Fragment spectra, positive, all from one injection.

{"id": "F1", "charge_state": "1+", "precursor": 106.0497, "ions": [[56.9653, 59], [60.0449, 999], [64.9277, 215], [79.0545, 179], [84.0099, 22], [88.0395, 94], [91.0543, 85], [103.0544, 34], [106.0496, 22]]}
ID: [M+H]+ of C3H7NO3, probably SERINE, NC(CO)C(=O)O. Likely class: Carboxylic acids and derivatives. A better scan would help confirm this. Estimated probability 0.75. Retention time: 438 s.
Assigned peaks: 60.0449 C2H6NO+ loss of CH2O2; 88.0395 C3H6NO2+ loss of H2O; 106.0496 precursor
Candidates for C3H7NO3 [M+H]+, with the chance of each: SERINE, NC(CO)C(=O)O, p=0.75; none of these, p=0.25

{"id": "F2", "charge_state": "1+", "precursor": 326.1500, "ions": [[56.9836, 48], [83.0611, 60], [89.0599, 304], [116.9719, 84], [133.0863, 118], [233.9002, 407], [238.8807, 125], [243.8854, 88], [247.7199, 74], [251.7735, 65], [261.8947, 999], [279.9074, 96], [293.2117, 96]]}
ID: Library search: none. No formula scored well. By mass alone: 133.0863 C6H13O3+, 89.0599 C4H9O2+, 83.0611 C4H7N2+. Possible markers: 89.0599 (polyethylene glycol unit). Retention time: 464 s.

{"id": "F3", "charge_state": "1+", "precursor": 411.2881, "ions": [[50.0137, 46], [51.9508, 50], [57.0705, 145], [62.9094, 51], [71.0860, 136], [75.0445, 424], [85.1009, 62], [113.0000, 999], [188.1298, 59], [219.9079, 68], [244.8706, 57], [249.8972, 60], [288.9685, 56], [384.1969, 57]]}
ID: Tentatively mlpa(O-16:0), CCCCCCCCCCCCCCCCOCC(O)COP(=O)(O)OC or a related isomer (C20H43O6P, [M+H]+). Estimated probability 0.51. Retention time: 540 s.
Assigned peaks: 57.0705 C4H9+; 71.0860 C5H11+; 75.0445 C3H7O2+; 85.1009 C6H13+; 113.0000 CH6O4P+
Candidates for C20H43O6P [M+H]+, with the chance of each: mlpa(O-16:0), CCCCCCCCCCCCCCCCOCC(O)COP(=O)(O)OC, p=0.47; none of these, p=0.53

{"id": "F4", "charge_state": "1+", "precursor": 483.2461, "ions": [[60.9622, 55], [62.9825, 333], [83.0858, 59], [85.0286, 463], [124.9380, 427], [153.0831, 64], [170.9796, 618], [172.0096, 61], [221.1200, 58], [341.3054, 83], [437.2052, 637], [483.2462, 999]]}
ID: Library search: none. No formula scored well. Losses from the precursor: C2H6O to 437.2052. By mass alone: 85.0286 C4H5O2+, 83.0858 C6H11+. Retention time: 494 s.

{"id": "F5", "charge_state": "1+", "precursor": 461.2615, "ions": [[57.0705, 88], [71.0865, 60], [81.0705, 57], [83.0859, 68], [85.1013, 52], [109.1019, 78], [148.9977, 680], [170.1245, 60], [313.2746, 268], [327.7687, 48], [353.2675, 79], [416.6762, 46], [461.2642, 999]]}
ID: Tentatively CCCCCCCCCCCCCCCC(=O)OCC(O)COP(=O)(O)OCC or a related isomer (C21H43O7P, [M+Na]+). Likely class: Glycerophospholipids. Estimated probability 0.52. Retention time: 474 s.
Assigned peaks: 57.0705 C4H9+; 71.0865 C5H11+; 81.0705 C6H9+; 83.0859 C6H11+; 85.1013 C6H13+; 109.1019 C8H13+; 148.9977 C2H7NaO4P+; 313.2746 C19H37O3+; 353.2675 C19H38NaO4+; 461.2642 precursor
Candidates for C21H43O7P [M+Na]+, with the chance of each: CCCCCCCCCCCCCCCC(=O)OCC(O)COP(=O)(O)OCC, p=0.52; CCCCCCCCCCCCCCCC(=O)OCC(O)COP(=O)(OC)OC, p=0.24; none of these, p=0.24

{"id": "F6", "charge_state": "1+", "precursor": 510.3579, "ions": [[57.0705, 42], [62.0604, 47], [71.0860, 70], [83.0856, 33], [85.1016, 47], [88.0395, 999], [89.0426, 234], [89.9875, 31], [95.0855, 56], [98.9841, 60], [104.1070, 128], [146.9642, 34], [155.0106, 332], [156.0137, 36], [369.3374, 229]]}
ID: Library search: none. Candidate ion formulas, none certain: C25H53NO7P+ (83% of fragment height). Losses from the precursor: C2H8NO4P to 369.3374. By mass alone: 104.1070 C5H14NO+, 95.0855 C7H11+, 88.0395 C3H6NO2+, 71.0860 C5H11+. Retention time: 448 s.

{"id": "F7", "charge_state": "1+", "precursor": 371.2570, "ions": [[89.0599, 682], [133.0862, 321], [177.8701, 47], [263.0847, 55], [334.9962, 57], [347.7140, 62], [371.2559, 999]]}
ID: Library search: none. No formula scored well. By mass alone: 133.0862 C6H13O3+, 89.0599 C4H9O2+. Possible markers: 133.0862 (polyethylene glycol unit), 89.0599 (polyethylene glycol unit). Retention time: 463 s.

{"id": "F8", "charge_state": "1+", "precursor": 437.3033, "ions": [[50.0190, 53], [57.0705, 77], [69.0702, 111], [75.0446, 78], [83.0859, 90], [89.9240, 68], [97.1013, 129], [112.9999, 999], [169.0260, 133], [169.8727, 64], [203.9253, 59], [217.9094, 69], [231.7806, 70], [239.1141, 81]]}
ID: Ion C22H46O6P+, likely [M+H]+ of C22H45O6P; structure open. Estimated probability 0.78. Retention time: 517 s.
Assigned peaks: 57.0705 C4H9+; 69.0702 C5H9+; 75.0446 C3H7O2+; 83.0859 C6H11+; 97.1013 C7H13+; 112.9999 CH6O4P+; 169.0260 C4H10O5P+
Candidates for C22H45O6P [M+H]+, with the chance of each: CCCCCCCCC=CCCCCCCCCOCC(O)COP(=O)(O)OC (in silico), p=0.18; none of these, p=0.82

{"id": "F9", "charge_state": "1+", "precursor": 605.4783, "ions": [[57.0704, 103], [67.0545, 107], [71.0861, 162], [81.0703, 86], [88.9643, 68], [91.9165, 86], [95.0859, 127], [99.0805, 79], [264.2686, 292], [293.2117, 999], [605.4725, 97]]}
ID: Best ion formula, uncertain: C37H65O6+. Estimated probability 0.85. Retention time: 572 s.
Assigned peaks: 57.0704 C4H9+; 67.0545 C5H7+; 71.0861 C5H11+; 81.0703 C6H9+; 95.0859 C7H11+; 99.0805 C6H11O+; 293.2117 C18H29O3+; 605.4725 precursor

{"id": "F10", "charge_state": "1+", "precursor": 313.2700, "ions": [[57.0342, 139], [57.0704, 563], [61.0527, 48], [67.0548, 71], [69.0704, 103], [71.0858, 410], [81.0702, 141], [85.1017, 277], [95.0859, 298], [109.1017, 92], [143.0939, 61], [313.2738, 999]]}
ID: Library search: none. No formula scored well. By mass alone: 109.1017 C8H13+, 95.0859 C7H11+, 85.1017 C6H13+, 81.0702 C6H9+, 71.0858 C5H11+, 69.0704 C5H9+, 67.0548 C5H7+, 57.0704 C4H9+, 57.0342 C3H5O+. Retention time: 456 s.

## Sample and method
Species: Mus musculus
Acquired on: Q Exactive
Extract: methanol-water (1:1)
Material: uterus
Method: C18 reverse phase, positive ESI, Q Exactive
Sex: female
Title: ABX 3D Mouse Plates 17-21
Tags: Antibiotics, mouse models
